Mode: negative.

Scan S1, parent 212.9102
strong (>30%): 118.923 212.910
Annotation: Likely inorganic or metal-containing ion. Confidence 0.80. Retention time: 2.3 min. Energy setting: 21.5.

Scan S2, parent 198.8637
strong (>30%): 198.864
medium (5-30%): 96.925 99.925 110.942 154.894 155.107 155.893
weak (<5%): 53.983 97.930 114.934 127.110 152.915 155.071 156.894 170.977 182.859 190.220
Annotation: Likely inorganic or metal-containing ion. Confidence 0.80. The spectrum may be mixed. Retention time: 2.3 min. Energy setting: 21.5.

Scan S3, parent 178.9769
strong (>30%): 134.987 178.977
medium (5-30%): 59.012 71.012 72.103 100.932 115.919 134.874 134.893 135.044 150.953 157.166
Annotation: Likely inorganic or metal-containing ion. Confidence 0.80. The spectrum may be mixed. Retention time: 2.4 min. Energy setting: 21.5.

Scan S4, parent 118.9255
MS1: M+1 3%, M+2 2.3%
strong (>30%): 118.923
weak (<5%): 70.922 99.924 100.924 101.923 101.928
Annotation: Likely inorganic or metal-containing ion. Confidence 0.80. Retention time: 2.4 min. Energy setting: 21.5.

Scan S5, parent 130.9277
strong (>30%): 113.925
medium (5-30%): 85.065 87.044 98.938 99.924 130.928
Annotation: Likely inorganic or metal-containing ion. Confidence 0.80. Retention time: 2.3 min. Energy setting: 21.5.

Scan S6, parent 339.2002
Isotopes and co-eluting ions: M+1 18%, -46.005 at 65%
strong (>30%): 339.198 [C19H31O3S- precursor]
medium (5-30%): 219.175 [C15H23O-] 248.825
weak (<5%): 144.052 157.131 163.111
Annotation: Ion formula probably C19H31O3S-. A better scan would help confirm this. Confidence 0.80. Retention time: 2.3 min. Energy setting: 21.5.

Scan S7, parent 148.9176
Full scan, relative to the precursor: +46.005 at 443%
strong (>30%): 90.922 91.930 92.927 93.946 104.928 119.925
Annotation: Likely inorganic or metal-containing ion. Confidence 0.80. Retention time: 2.4 min. Energy setting: 21.5.

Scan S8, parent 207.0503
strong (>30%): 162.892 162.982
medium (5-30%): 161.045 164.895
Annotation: Likely inorganic or metal-containing ion. Confidence 0.80. The spectrum may be mixed. Retention time: 2.3 min. Energy setting: 21.5.

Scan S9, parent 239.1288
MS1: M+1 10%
strong (>30%): 195.138 [C12H19O2- (loss of CO2)]
medium (5-30%): 69.897 154.063 [C8H10O3-•] 223.029 239.129 [C13H19O4- precursor]
weak (<5%): 93.033 101.059
Annotation: C13H19O4-; most likely C13H20O4 as [M-H]-. No structure assigned. A better scan would help confirm this. Confidence 0.92. Retention time: 2.4 min. Energy setting: 21.5.
Candidates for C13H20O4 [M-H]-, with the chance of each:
  CC(C)CC(=O)C1=C(O)C(CC(C)C)OC1=O: 6%
  CC(C)(C)C(=O)C1(O)OC(=O)C=C1C(C)(C)C (in silico): 6%
  none of these: 88%

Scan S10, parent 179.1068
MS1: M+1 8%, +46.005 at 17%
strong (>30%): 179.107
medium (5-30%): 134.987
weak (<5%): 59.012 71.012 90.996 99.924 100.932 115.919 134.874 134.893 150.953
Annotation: Likely inorganic or metal-containing ion. Confidence 0.80. Retention time: 2.3 min. Energy setting: 21.5.

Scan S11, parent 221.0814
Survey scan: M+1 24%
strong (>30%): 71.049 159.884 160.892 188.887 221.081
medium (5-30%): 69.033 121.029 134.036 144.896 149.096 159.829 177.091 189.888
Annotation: [M-H]- of C12H14O4; best candidate, uncertain: Monobutyl phthalate, CCCCOC(=O)c1ccccc1C(=O)O. Retention time: 2.3 min. Energy setting: 21.5.

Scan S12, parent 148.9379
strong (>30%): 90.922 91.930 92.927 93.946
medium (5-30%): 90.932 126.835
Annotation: Likely inorganic or metal-containing ion. Confidence 0.80. The spectrum may be mixed. Retention time: 2.4 min. Energy setting: 21.5.

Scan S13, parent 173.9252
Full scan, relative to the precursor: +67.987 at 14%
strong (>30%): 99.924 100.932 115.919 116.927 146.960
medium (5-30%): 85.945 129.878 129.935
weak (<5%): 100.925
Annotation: Likely inorganic or metal-containing ion. Confidence 0.80. Retention time: 2.4 min. Energy setting: 21.5.

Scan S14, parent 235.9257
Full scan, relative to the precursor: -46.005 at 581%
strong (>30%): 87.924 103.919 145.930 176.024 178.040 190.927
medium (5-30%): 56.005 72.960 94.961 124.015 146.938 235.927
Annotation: Likely inorganic or metal-containing ion. Confidence 0.80. Retention time: 2.3 min. Energy setting: 21.5.

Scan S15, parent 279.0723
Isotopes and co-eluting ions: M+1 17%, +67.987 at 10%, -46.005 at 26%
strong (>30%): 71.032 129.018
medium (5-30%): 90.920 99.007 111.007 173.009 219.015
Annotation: Composition C10H15O9-; not identified further. A better scan would help confirm this. Retention time: 2.4 min. Energy setting: 21.5.

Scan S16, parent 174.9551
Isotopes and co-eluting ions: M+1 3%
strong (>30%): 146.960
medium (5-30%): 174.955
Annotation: Likely inorganic or metal-containing ion. Confidence 0.80. Retention time: 2.3 min. Energy setting: 21.5.

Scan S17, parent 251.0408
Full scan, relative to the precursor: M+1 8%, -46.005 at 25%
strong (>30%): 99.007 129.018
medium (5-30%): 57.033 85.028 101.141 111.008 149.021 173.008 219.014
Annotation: Composition C8H11O9-; not identified further. Retention time: 2.3 min. Energy setting: 21.5.

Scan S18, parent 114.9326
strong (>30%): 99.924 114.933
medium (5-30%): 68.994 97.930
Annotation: Likely inorganic or metal-containing ion. A better scan would help confirm this. Confidence 0.78. Retention time: 2.3 min. Energy setting: 21.5.

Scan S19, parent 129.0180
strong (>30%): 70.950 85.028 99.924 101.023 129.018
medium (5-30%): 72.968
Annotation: Likely inorganic or metal-containing ion. Confidence 0.65. The spectrum may be mixed. Retention time: 2.3 min. Energy setting: 21.5.

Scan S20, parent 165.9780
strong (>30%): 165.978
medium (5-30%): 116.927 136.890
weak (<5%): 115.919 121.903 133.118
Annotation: Likely inorganic or metal-containing ion. Confidence 0.80. Retention time: 2.3 min. Energy setting: 21.5.

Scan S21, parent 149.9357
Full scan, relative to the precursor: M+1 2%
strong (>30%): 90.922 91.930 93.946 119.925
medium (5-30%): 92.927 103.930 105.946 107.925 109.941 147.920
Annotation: Likely inorganic or metal-containing ion. Confidence 0.80. Retention time: 2.3 min. Energy setting: 21.5.

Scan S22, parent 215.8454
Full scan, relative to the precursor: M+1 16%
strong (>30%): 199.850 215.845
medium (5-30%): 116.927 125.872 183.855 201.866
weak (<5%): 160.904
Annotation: Likely inorganic or metal-containing ion. Confidence 0.80. Retention time: 2.4 min. Energy setting: 21.5.

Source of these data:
Organism or sample type: Solanum lycopersicum
MS platform: Thermo Q Exactive Plus Orbitrap
Study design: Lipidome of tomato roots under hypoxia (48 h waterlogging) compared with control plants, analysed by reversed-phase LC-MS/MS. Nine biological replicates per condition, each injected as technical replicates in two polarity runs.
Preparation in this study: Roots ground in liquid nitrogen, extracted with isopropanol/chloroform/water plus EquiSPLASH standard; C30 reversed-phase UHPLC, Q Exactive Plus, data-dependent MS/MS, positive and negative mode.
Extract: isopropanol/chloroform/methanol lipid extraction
Strain: Moneymaker
Material: roots
Method: C30 reversed phase, negative mode
Treatment: hypoxia (48 h waterlogging)
Dataset: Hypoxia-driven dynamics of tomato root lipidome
